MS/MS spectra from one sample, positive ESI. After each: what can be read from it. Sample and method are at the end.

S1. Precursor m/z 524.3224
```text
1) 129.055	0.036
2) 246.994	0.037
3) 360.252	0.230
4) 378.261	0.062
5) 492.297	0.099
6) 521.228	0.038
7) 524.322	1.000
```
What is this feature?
Ion C28H46NO8+, likely [M+H]+ of C28H45NO8; structure open. Estimated probability 0.75. Retention time: 4.9 min.
Fragment ions: 129.055: C6H9O3+; 360.252: C22H34NO3+; 492.297: C27H42NO7+ (CH4O lost); 524.322: C28H46NO8+ (precursor)

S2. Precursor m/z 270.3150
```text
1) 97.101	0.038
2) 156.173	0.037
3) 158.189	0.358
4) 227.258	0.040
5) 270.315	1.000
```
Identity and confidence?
Tentative composition C18H40N+. Retention time: 6.7 min.

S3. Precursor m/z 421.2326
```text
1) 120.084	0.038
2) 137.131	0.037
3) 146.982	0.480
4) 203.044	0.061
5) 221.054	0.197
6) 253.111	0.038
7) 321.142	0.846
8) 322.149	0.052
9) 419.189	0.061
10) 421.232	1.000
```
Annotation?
Ion C18H39NaO7P+, likely [M+Na]+ of C18H39O7P; structure open. Retention time: 7.3 min.

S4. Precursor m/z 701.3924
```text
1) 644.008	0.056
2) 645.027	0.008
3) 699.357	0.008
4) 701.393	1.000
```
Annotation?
Composition C30H62NaO16+; not identified further. Another ion of the same compound would help confirm this. Retention time: 4.0 min.

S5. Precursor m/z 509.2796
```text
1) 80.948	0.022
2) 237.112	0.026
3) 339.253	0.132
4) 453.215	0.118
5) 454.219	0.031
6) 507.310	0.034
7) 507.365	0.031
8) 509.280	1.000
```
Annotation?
Tentative composition C29H43NaO4P+. Another ion of the same compound would help confirm this. Retention time: 8.2 min.

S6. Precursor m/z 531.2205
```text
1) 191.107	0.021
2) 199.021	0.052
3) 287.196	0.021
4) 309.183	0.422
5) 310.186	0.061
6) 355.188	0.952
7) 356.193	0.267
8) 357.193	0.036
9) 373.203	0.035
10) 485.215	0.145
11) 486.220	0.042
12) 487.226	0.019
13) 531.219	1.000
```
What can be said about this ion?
Ion C26H36NaO10+, likely [M+Na]+ of C26H36O10; structure open. Estimated probability 0.90. Retention time: 6.0 min.
Fragment ions: 199.021: C6H8NaO6+; 309.183: C19H26NaO2+; 355.188: C20H28NaO4+; 485.215: C25H34NaO8+ (CH2O2 lost); 531.219: C26H36NaO10+ (precursor)

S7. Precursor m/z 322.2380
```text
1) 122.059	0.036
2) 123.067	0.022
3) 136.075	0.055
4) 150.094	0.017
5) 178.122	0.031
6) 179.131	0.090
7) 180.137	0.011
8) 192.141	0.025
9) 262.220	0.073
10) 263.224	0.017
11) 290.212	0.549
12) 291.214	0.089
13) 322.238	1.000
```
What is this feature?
Tentatively methyl 12-(5-hydroxy-6-methyl-2-pyridinyl)dodecanoate, COC(=O)CCCCCCCCCCCc1ccc(O)c(C)n1 or a related isomer (C19H31NO3, [M+H]+). Estimated probability 0.51. Retention time: 5.3 min.
Fragment ions: 136.075: C8H10NO+; 178.122: C11H16NO+; 179.131: C11H17NO+•; 290.212: C18H28NO2+ (CH4O lost); 322.238: C19H32NO3+ (precursor)
Candidates for C19H31NO3 [M+H]+, with the chance of each: methyl 12-(5-hydroxy-6-methyl-2-pyridinyl)dodecanoate, COC(=O)CCCCCCCCCCCc1ccc(O)c(C)n1 (27%); none of these (73%)

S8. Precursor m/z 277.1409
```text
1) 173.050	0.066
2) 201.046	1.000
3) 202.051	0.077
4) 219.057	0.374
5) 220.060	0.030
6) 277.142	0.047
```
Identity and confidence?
Composition C14H22NaO4+; not identified further. Another ion of the same compound would help confirm this. Some main peaks are unassigned, so the spectrum may be mixed. Retention time: 5.5 min.

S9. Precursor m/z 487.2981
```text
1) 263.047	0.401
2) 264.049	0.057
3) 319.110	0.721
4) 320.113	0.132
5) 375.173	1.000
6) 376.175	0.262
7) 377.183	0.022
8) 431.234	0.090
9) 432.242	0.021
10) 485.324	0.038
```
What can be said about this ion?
Tentatively CC(C)(C)c1cc2c(c(C(C)(C)C)c1)OP(=O)(O)Oc1c(cc(C(C)(C)C)cc1C(C)(C)C)C2 (C29H43O4P, [M+H]+). Class: Organic phosphoric acids and derivatives. Estimated probability 0.58. Retention time: 8.2 min.
Fragment ions: 263.047: C13H12O4P+; 319.110: C17H20O4P+; 375.173: C21H28O4P+; 431.234: C25H36O4P+ (C4H8 lost)
Candidates for C29H43O4P [M+H]+, with the chance of each: CC(C)(C)c1cc2c(c(C(C)(C)C)c1)OP(=O)(O)Oc1c(cc(C(C)(C)C)cc1C(C)(C)C)C2 (58%); none of these (42%)

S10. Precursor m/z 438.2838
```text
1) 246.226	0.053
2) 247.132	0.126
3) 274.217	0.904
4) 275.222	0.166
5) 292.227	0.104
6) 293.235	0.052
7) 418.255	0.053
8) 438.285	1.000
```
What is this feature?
Tentative composition C24H40NO6+. Estimated probability 0.57. Retention time: 4.6 min.
Fragment ions: 274.217: C18H28NO+; 292.227: C18H30NO2+; 438.285: C24H40NO6+ (precursor)

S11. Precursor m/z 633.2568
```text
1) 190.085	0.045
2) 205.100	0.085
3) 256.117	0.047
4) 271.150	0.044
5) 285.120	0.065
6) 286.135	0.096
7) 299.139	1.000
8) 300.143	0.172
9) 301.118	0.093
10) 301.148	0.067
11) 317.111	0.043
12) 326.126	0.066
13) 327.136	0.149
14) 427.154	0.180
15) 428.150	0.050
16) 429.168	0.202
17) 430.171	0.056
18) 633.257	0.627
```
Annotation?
Tentative composition C33H37N4O9+. Estimated probability 0.66. Retention time: 5.7 min.
Fragment ions: 271.150: C9H23N2O7+; 285.120: C11H17N4O5+; 299.139: C17H19N2O3+; 301.118: C16H17N2O4+; 327.136: C21H17N3O+•; 427.154: C27H23O5+; 428.150: C26H22NO5+; 429.168: C25H23N3O4+•; 633.257: C33H37N4O9+ (precursor)

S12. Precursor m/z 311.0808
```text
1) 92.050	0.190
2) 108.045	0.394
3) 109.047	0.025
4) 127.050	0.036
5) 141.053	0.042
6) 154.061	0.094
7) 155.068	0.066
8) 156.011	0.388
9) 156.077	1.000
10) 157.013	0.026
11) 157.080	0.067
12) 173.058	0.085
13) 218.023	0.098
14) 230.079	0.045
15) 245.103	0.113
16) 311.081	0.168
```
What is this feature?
[M+H]+ of C12H14N4O4S, probably Sulfadimethoxine, COc1cc(NS(=O)(=O)c2ccc(N)cc2)nc(OC)n1. Estimated probability 0.79. Retention time: 4.4 min.
Fragment ions: 92.050: C6H6N+ (piece *c1ccc(N)cc1); 108.045: C6H6NO+; 154.061: C6H8N3O2+ (piece *Nc1cc(OC)nc(OC)n1); 156.011: C6H6NO2S+ (piece *S(=O)(=O)c1ccc(N)cc1); 156.077: C6H10N3O2+ (piece *Nc1cc(OC)nc(OC)n1); 218.023: C6H8N3O4S+ (piece *S(=O)(=O)Nc1cc(OC)nc(OC)n1); 245.103: C12H13N4O2+ (H2O2S lost); 311.081: C12H15N4O4S+ (precursor)
Candidates for C12H14N4O4S [M+H]+, with the chance of each: Sulfadimethoxine, COc1cc(NS(=O)(=O)c2ccc(N)cc2)nc(OC)n1 (79%); sulphamoprine, COc1cc(OC)nc(NS(=O)(=O)c2ccc(N)cc2)n1 (9%); Sulfadoxine, COc1ncnc(NS(=O)(=O)c2ccc(N)cc2)c1OC (5%); none of these (7%)

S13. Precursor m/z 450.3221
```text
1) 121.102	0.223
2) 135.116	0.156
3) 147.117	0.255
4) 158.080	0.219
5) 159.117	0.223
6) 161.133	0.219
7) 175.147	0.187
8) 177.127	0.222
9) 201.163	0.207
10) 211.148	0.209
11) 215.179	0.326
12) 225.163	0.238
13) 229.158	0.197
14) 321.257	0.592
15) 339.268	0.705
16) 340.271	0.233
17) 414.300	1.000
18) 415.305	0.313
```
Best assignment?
[M+H]+ of C26H43NO5, probably Glycoursodeoxycholic acid, CC(CCC(=O)NCC(=O)O)C1CCC2C3C(O)CC4CC(O)CCC4(C)C3CCC12C. Estimated probability 0.81. Retention time: 5.9 min.
Fragment ions: 135.116: C10H15+; 147.117: C11H15+; 159.117: C12H15+; 161.133: C12H17+; 175.147: C13H19+; 177.127: C12H17O+; 201.163: C15H21+; 211.148: C16H19+; 215.179: C16H23+; 225.163: C17H21+; 229.158: C16H21O+; 321.257: C24H33+; 339.268: C24H35O+; 414.300: C26H40NO3+ (2 H2O lost)
Candidates for C26H43NO5 [M+H]+, with the chance of each: Glycoursodeoxycholic acid, CC(CCC(=O)NCC(=O)O)C1CCC2C3C(O)CC4CC(O)CCC4(C)C3CCC12C (81%); glycodeoxycholic acid, CC(CCC(=O)NCC(=O)O)C1CCC2C3CCC4CC(O)CCC4(C)C3CC(O)C12C (3%); none of these (16%)

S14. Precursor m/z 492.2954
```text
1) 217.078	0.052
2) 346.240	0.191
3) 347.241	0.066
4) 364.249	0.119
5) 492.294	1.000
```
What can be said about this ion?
Tentative composition C27H42NO7+. Another ion of the same compound would help confirm this. Retention time: 4.8 min.

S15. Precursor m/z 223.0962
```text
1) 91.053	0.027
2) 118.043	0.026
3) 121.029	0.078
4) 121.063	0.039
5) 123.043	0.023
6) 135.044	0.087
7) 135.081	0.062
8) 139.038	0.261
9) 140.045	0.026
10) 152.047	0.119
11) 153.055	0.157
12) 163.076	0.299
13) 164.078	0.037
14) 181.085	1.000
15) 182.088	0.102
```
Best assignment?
Composition C12H15O4+; not identified further. Estimated probability 1.00. Retention time: 5.2 min.
Fragment ions: 121.029: C7H5O2+; 135.044: C8H7O2+ (C4H8O2 lost); 135.081: C9H11O+ (C3H4O3 lost); 139.038: C7H7O3+ (C5H8O lost); 152.047: C8H8O3+•; 153.055: C8H9O3+ (C4H6O lost); 163.076: C10H11O2+ (C2H4O2 lost); 181.085: C10H13O3+ (C2H2O lost)
Candidates for C12H16O5 [M+H-H2O]+, with the chance of each: CMPF, CCCc1oc(CCC(=O)O)c(C(=O)O)c1C (30%); none of these (70%)

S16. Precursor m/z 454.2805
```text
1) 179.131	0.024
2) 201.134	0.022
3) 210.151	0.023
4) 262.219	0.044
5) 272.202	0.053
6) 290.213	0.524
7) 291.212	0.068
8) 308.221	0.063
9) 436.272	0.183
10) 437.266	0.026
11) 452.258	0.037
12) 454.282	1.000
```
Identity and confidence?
Composition C24H40NO7+; not identified further. A better scan would help confirm this. Estimated probability 0.90. Retention time: 4.5 min.
Fragment ions: 290.213: C18H28NO2+; 291.212: C22H27+; 308.221: C18H30NO3+; 454.282: C24H40NO7+ (precursor)

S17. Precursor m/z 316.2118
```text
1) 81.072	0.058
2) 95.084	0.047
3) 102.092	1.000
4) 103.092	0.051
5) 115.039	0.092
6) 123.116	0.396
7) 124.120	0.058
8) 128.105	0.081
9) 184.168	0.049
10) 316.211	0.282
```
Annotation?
Tentative composition C16H30NO5+. This spectrum alone may not be enough to confirm it. Estimated probability 0.80. Retention time: 2.7 min.
Fragment ions: 102.092: C5H12NO+; 115.039: C5H7O3+; 123.116: C9H15+; 316.211: C16H30NO5+ (precursor)

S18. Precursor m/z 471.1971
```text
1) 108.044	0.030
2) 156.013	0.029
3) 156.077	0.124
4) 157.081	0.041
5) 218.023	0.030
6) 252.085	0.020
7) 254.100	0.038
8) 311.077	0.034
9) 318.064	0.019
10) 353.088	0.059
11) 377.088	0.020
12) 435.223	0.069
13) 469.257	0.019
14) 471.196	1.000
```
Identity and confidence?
Fragments with one fitting formula: 156.077 C6H10N3O2+, 108.044 C6H6NO+. Retention time: 3.7 min.

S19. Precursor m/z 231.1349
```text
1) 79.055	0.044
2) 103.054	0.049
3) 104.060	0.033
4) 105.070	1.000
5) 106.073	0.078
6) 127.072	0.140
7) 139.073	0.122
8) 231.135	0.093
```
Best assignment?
Tentatively 2-N-[(2-methylphenyl)methyl]-1,3,5-triazine-2,4,6-triamine, Cc1ccccc1CNc1nc(N)nc(N)n1 (C11H14N6, [M+H]+). Estimated probability 0.50. Retention time: 3.6 min.
Fragment ions: 79.055: C6H7+; 231.135: C11H15N6+ (precursor)
Candidates for C11H14N6 [M+H]+, with the chance of each: 2-N-[(2-methylphenyl)methyl]-1,3,5-triazine-2,4,6-triamine, Cc1ccccc1CNc1nc(N)nc(N)n1 (50%); 2-N-[(4-methylphenyl)methyl]-1,3,5-triazine-2,4,6-triamine, Cc1ccc(CNc2nc(N)nc(N)n2)cc1 (4%); none of these (46%)

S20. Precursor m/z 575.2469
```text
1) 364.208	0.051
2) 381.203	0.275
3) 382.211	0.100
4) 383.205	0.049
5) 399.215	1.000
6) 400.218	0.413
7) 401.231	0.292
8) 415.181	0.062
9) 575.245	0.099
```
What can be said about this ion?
Ion C28H40NaO11+, likely [M+Na]+ of C28H40O11; structure open. Estimated probability 0.77. Retention time: 5.4 min.
Fragment ions: 381.203: C22H30NaO4+; 382.211: C22H31NaO4+•; 399.215: C22H32NaO5+; 401.231: C22H34NaO5+; 575.245: C28H40NaO11+ (precursor)

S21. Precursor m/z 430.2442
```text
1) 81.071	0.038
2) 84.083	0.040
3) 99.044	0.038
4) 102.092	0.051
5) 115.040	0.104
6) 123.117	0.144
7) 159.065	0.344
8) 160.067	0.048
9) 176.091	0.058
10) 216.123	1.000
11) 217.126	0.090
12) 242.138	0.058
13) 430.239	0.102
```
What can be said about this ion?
[M+H]+ of C21H35NO8, probably COC(=O)CCC(=O)OCCN1C(C)(C)CC(OC(=O)CCC(=O)OC)CC1(C)C. Class: Carboxylic acids and derivatives. Estimated probability 0.78. Retention time: 3.9 min.
Fragment ions: 102.092: C5H12NO+; 115.040: C5H7O3+ (piece *C(=O)CCC(=O)OC); 123.117: C9H15+; 159.065: C7H11O4+ (piece *CCOC(=O)CCC(=O)OC); 176.091: C7H14NO4+; 216.123: C10H18NO4+; 242.138: C12H20NO4+; 430.239: C21H36NO8+ (precursor)
Candidates for C21H35NO8 [M+H]+, with the chance of each: COC(=O)CCC(=O)OCCN1C(C)(C)CC(OC(=O)CCC(=O)OC)CC1(C)C (78%); none of these (22%)

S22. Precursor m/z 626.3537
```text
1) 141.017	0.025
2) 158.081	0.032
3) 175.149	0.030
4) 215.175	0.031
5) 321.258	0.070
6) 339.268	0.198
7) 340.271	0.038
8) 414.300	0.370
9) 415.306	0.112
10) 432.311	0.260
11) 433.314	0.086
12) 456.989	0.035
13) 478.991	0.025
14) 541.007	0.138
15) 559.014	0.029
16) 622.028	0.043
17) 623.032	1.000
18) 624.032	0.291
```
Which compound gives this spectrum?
Ion C32H52NO11+, likely [M+H]+ of C32H51NO11; structure open. Some main peaks are unassigned, so the spectrum may be mixed. Retention time: 5.3 min.

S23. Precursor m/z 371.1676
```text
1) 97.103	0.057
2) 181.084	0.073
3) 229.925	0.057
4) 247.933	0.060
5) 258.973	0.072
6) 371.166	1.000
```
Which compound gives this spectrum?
Tentative composition C16H28NaO8+. Retention time: 4.5 min.

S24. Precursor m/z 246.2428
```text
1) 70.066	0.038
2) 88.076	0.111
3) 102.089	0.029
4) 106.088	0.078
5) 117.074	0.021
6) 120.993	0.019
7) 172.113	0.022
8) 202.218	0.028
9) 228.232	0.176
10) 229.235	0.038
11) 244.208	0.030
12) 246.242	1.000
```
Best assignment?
Composition C14H32NO2+; not identified further. A better scan would help confirm this. Retention time: 5.0 min.

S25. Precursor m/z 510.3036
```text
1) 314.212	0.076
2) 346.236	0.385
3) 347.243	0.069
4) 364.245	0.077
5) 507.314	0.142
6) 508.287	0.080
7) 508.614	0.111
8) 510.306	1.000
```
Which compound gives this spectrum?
Tentative composition C27H44NO8+. Estimated probability 0.71. Retention time: 4.7 min.
Fragment ions: 314.212: C20H28NO2+; 347.243: C18H35O6+; 510.306: C27H44NO8+ (precursor)

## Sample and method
Species: Homo sapiens
Instrument: maXis
Preparation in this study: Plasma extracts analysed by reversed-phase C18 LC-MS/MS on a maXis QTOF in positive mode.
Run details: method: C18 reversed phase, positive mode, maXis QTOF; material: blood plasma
Project: ONR - Human-Plasma - QTOF
Tags: human, plasma
Accession: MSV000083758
